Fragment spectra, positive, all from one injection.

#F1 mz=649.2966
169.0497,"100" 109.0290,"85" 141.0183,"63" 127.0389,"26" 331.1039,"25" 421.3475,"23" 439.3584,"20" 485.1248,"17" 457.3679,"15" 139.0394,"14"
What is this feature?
Low-mass fragments fit 139.0394 C7H7O3+, 109.0290 C6H5O2+. No formula scored well. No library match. Eluted at 333 s.

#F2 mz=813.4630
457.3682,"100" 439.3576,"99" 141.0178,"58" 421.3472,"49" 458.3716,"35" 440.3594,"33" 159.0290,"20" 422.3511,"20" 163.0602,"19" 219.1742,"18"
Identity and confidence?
[M+H]+ of C42H68O15; a weak lead is Kudzusaponin SA1, CC1(C)CC2C3=CCC4C5(C)CCC(OC6OC(C(=O)O)C(O)C(O)C6OC6OC(CO)C(O)C(O)C6O)C(C)(CO)C5CCC4(C)C3(C)CCC2(C)C(O)C1O or something close to it. Eluted at 334 s.
Candidates for C42H68O15 [M+H]+, with the chance of each: Kudzusaponin SA1, CC1(C)CC2C3=CCC4C5(C)CCC(OC6OC(C(=O)O)C(O)C(O)C6OC6OC(CO)C(O)C(O)C6O)C(C)(CO)C5CCC4(C)C3(C)CCC2(C)C(O)C1O, p=0.35 | CC1(CO)CCC2(CO)C(O)CC3(C)C(=CCC4C5(C)CCC(OC6OC(C(=O)O)C(O)C(OC7OC(CO)C(O)C(O)C7O)C6O)C(C)(C)C5CCC43C)C2C1, p=0.04 | CC1(CO)CC(O)C2(C)CCC3(C)C(=CCC4C5(C)CCC(OC6OC(C(=O)O)C(O)C(O)C6OC6OC(CO)C(O)C(O)C6O)C(C)(CO)C5CCC43C)C2C1, p=0.04 | something else, p=0.57
Assigned peaks: 141.0178 C6H5O4+ | 159.0290 C6H7O5+ | 163.0602 C6H11O5+ | 219.1742 C15H23O+ | 421.3472 C30H45O+ | 439.3576 C30H47O2+ | 457.3682 C30H49O3+

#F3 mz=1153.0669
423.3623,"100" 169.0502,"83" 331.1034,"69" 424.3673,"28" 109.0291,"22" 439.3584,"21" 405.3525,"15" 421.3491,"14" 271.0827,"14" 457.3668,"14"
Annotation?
Low-mass fragments fit 109.0291 C6H5O2+. No formula scored well. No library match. Eluted at 335 s.

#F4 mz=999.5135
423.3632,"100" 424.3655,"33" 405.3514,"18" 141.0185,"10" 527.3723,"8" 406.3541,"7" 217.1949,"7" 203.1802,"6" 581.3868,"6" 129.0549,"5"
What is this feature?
C50H79O20+; most likely C50H78O20 as [M+H]+. No structure assigned. Likely class: Prenol lipids. Eluted at 339 s.
Assigned peaks: 129.0549 C6H9O3+ | 141.0185 C6H5O4+ | 203.1802 C15H23+ | 217.1949 C16H25+ | 405.3514 C30H45+ | 423.3632 C30H47O+ | 581.3868 C36H53O6+

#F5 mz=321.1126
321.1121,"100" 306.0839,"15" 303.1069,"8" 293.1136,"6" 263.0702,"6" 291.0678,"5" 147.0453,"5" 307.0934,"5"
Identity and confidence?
Ion formula probably C20H17O4+. This ion alone may not settle the call. Eluted at 344 s.

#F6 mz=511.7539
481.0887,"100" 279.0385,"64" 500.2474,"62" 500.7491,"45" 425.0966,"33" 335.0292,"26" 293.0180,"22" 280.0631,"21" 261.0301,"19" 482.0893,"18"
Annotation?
No formula scored well. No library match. Eluted at 349 s.

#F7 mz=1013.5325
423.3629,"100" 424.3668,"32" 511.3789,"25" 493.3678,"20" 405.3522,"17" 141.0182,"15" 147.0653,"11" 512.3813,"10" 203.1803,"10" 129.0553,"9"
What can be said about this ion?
C51H81O20+; most likely C51H80O20 as [M+H]+. No structure assigned. Likely class: Prenol lipids. Eluted at 350 s.
Candidates for C51H80O20 [M+H]+, with the chance of each: CC1OC(OC2C(OC3C(OC4CCC5(C)C(CCC6(C)C5CC=C5C7CC(C)(C)CC(OC=CC(=O)O)C7(C)CCC56C)C4(C)CO)OC(C(=O)O)C(O)C3O)OC(CO)C(O)C2O)C(O)C(O)C1O, p=0.45 | something else, p=0.55
Assigned peaks: 129.0553 C6H9O3+ | 141.0182 C6H5O4+ | 147.0653 C6H11O4+ | 203.1803 C15H23+ | 405.3522 C30H45+ | 423.3629 C30H47O+ | 493.3678 C33H49O3+ | 511.3789 C33H51O4+

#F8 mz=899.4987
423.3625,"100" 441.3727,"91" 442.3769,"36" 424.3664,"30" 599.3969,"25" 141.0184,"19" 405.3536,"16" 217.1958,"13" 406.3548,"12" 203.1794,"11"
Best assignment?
[M+H]+ of C46H74O17; a weak lead is CC1(C)CC(O)C2(C)CCC3(C)C(=CCC4C5(C)CCC(OC6OC(C(=O)O)C(O)C(O)C6OC6OCC(O)C(O)C6OC6OCC(O)C(O)C6O)C(C)(CO)C5CCC43C)C2C1 or something close to it. Eluted at 351 s.
Candidates for C46H74O17 [M+H]+, with the chance of each: CC1(C)CC(O)C2(C)CCC3(C)C(=CCC4C5(C)CCC(OC6OC(C(=O)O)C(O)C(O)C6OC6OCC(O)C(O)C6OC6OCC(O)C(O)C6O)C(C)(CO)C5CCC43C)C2C1, p=0.25 | something else, p=0.75
Assigned peaks: 141.0184 C6H5O4+ | 203.1794 C15H23+ | 217.1958 C16H25+ | 405.3536 C30H45+ | 423.3625 C30H47O+ | 441.3727 C30H49O2+ | 599.3969 C36H55O7+

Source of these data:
Source given for the study: food metagenome
Instrument: maXis
Preparation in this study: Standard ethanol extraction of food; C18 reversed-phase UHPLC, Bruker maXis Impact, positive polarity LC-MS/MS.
Extract: ethanol
Method: C18 RP-UHPLC, maXis Impact, positive LC-MS/MS
Material: Tofu
Data set: GFOP - Food - Plate13 complex
